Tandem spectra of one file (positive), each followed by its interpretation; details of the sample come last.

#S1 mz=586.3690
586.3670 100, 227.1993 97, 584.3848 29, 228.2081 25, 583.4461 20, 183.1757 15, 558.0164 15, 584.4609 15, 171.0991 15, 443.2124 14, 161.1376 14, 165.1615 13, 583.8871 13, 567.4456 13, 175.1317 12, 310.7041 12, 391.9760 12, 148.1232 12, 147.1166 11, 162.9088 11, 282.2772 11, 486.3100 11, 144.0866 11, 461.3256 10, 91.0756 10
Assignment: Small ions: 147.1166 C11H15+, 91.0756 C4H11O2+. Elutes at 503 s.

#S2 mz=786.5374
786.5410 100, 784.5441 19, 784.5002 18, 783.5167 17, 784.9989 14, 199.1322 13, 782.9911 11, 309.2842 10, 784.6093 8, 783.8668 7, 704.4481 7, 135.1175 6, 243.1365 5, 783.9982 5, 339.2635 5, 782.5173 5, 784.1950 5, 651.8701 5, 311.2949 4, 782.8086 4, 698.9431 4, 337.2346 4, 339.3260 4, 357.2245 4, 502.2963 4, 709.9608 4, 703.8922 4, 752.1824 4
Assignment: Tentative composition C44H78NNaO7P+. Another ion of the same compound would help confirm this. Elutes at 495 s.

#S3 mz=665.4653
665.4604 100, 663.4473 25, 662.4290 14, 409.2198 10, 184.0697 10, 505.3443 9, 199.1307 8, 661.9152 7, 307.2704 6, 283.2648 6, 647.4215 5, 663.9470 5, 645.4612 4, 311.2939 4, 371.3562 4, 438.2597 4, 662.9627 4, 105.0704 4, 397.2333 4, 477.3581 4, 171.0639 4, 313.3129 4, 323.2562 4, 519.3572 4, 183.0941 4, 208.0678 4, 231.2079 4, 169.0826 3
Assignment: Small ions: 105.0704 C8H9+. Elutes at 484 s.

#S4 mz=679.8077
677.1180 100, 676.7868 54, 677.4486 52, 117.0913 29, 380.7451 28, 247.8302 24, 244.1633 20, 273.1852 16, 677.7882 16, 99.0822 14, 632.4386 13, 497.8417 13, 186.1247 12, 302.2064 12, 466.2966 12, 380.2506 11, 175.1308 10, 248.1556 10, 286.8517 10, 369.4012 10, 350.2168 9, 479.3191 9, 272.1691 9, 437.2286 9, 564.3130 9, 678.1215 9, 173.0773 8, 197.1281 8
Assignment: Small ions: 117.0913 C6H13O2+. Elutes at 582 s.

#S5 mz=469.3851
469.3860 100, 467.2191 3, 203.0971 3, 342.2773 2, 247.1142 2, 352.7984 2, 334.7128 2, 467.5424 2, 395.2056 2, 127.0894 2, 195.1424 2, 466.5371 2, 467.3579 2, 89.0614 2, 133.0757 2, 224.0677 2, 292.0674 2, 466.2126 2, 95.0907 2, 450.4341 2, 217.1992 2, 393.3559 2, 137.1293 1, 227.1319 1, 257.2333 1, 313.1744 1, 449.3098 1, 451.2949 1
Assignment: Tentative composition C26H54NaO5+. Another ion of the same compound would help confirm this. Elutes at 502 s.

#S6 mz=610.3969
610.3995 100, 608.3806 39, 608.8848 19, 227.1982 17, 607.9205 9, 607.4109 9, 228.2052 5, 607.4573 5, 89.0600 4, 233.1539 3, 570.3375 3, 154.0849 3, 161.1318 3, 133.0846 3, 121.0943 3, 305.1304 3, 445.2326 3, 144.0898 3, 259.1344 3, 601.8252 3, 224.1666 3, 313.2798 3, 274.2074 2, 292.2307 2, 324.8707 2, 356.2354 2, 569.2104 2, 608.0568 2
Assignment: Small ions: 161.1318 C12H17+, 89.0600 C4H9O2+. Elutes at 504 s.

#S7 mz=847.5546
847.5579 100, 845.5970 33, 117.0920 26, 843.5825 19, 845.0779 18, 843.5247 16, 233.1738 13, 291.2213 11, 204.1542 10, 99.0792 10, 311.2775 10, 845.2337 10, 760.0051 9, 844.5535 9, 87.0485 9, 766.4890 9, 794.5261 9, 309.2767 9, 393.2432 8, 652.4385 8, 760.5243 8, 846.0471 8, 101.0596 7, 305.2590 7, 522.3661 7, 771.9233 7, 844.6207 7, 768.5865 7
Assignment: Small ions: 101.0596 C5H9O2+. Elutes at 530 s.

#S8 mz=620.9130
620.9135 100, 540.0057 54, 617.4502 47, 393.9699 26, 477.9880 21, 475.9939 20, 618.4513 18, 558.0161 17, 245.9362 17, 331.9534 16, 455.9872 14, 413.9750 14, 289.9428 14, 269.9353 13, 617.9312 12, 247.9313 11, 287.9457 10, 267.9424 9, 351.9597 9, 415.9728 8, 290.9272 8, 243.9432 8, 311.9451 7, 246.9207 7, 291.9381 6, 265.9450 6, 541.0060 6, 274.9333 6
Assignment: Reads as inorganic or metal-containing ion. Elutes at 479 s.

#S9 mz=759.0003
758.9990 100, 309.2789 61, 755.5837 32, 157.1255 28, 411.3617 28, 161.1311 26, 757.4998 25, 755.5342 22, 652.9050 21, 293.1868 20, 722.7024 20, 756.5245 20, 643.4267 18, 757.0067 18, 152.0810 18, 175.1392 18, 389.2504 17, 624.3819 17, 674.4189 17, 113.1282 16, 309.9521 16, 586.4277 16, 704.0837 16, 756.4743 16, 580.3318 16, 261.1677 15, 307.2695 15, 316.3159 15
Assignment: Small ions: 152.0810 C7H10N3O+. Elutes at 537 s.

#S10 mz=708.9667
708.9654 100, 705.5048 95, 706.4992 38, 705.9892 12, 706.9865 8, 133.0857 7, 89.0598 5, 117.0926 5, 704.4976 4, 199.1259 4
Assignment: Small ions: 89.0598 C4H9O2+. Elutes at 475 s.

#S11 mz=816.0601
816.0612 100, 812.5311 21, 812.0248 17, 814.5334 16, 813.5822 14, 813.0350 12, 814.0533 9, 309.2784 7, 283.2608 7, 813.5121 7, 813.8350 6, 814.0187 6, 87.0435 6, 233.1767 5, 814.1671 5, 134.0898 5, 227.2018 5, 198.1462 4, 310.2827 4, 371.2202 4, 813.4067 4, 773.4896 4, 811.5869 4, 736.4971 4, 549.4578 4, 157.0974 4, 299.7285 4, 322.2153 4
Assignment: Small ions: 87.0435 C4H7O2+. Elutes at 508 s.

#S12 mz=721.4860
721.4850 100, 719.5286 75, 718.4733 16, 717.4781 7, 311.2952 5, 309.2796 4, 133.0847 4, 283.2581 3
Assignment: Tentative composition C39H70NaO10+. This spectrum alone may not be enough to confirm it. Elutes at 468 s.
